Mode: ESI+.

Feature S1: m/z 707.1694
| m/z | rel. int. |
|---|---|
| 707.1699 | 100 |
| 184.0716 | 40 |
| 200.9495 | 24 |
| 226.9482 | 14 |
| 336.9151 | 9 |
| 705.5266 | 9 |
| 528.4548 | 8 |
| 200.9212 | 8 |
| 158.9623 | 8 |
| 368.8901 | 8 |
Reads as siloxane background ion. A better scan would help confirm this. RT 8.6 min.

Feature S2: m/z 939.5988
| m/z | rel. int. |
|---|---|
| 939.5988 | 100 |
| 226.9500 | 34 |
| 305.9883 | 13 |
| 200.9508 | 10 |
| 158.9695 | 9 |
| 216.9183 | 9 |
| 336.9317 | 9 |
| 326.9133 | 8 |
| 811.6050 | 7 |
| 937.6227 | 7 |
Best ion formula, uncertain: C49H89NaO13P+. A better scan would help confirm this. RT 8.6 min.

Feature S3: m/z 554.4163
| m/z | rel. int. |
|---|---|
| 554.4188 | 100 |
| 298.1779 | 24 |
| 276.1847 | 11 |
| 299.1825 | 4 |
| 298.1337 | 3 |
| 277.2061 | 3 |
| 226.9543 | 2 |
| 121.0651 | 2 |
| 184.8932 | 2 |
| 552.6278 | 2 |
Likely formula C33H57NO4 ([M+Na]+, ion C33H57NNaO4+). A better scan would help confirm this. RT 8.6 min.
Fragment ions: 121.0651 C8H9O+ | 554.4188 C33H57NNaO4+ (precursor)

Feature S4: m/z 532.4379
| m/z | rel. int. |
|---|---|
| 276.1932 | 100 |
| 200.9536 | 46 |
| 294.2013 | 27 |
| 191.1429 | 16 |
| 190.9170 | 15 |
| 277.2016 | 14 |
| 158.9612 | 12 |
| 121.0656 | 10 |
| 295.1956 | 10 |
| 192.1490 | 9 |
Likely formula C33H57NO4 ([M+H]+, ion C33H58NO4+). This ion alone may not settle the call. RT 8.6 min.
Fragment ions: 121.0656 C8H9O+ | 191.1429 C13H19O+ | 276.1932 C17H26NO2+

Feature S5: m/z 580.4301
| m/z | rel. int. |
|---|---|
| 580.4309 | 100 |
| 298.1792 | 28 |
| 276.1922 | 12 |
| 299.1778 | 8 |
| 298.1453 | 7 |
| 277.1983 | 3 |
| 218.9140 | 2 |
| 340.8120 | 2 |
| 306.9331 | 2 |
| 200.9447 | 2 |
Formula candidates: C30H63NO7P+ 0.29. RT 8.7 min.

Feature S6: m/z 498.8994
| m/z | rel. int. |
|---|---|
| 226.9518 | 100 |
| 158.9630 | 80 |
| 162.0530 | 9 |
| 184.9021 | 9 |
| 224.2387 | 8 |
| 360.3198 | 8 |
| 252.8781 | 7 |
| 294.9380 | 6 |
Reads as inorganic or metal-containing ion. RT 8.7 min.

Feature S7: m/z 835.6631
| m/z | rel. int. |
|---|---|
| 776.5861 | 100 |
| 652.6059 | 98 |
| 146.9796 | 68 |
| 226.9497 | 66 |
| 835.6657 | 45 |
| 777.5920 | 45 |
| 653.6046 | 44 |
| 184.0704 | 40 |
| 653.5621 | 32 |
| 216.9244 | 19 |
Probably SM 42:2;O2, C47H93N2O6P, as [M+Na]+. RT 8.7 min.
Fragment ions: 776.5861 C44H84NNaO6P+ (C3H9N lost) | 835.6657 C47H93N2NaO6P+ (precursor)

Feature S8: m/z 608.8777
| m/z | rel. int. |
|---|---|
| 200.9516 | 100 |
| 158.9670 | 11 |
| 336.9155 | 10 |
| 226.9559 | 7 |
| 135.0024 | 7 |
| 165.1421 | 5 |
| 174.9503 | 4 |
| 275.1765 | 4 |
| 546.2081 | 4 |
Reads as inorganic or metal-containing ion. RT 8.8 min.

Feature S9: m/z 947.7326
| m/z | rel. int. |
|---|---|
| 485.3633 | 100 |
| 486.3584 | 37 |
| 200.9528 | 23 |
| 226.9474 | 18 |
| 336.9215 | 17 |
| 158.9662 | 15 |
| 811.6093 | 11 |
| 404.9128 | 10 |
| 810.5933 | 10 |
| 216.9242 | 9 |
Best ion formula, uncertain: C58H100NaO8+. This ion alone may not settle the call. RT 8.8 min.

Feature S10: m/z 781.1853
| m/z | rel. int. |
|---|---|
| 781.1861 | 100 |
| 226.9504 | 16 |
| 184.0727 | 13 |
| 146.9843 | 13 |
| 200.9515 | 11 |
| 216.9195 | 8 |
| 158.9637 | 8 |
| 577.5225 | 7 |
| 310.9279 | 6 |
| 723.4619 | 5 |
Reads as siloxane background ion. A better scan would help confirm this. RT 8.9 min.

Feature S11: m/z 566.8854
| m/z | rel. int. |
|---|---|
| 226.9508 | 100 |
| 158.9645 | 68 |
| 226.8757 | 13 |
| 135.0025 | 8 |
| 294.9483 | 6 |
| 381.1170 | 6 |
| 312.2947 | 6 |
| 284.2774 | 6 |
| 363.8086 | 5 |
Reads as inorganic or metal-containing ion. RT 9.0 min.

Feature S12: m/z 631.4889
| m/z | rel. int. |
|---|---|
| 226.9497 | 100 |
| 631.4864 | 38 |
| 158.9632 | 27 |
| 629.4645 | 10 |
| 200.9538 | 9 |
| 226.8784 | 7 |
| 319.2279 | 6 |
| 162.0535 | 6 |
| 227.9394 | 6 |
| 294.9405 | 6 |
Ion formula C37H68NaO6+; adduct and structure open. A better scan would help confirm this. Some main peaks are unassigned, so the spectrum may be mixed. RT 9.0 min.

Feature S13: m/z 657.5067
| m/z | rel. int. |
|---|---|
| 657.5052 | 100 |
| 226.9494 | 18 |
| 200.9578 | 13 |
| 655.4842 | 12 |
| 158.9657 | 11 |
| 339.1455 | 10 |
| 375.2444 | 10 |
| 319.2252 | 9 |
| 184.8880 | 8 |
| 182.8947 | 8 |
Ion formula C39H70NaO6+; adduct and structure open. A better scan would help confirm this. RT 9.0 min.

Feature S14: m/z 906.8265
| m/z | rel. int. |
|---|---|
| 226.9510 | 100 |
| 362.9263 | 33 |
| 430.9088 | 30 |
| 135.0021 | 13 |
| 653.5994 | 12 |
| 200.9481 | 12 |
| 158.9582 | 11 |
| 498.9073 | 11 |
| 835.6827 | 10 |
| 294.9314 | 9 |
Reads as salt cluster ion (C13H13O26Na14+). A better scan would help confirm this. RT 9.1 min.

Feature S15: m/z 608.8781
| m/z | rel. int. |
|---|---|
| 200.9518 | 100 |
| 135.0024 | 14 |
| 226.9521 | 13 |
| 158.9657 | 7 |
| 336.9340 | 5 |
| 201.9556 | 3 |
Reads as inorganic or metal-containing ion. RT 9.3 min.

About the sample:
Source given for the study: animalia
Instrument: maXis
Preparation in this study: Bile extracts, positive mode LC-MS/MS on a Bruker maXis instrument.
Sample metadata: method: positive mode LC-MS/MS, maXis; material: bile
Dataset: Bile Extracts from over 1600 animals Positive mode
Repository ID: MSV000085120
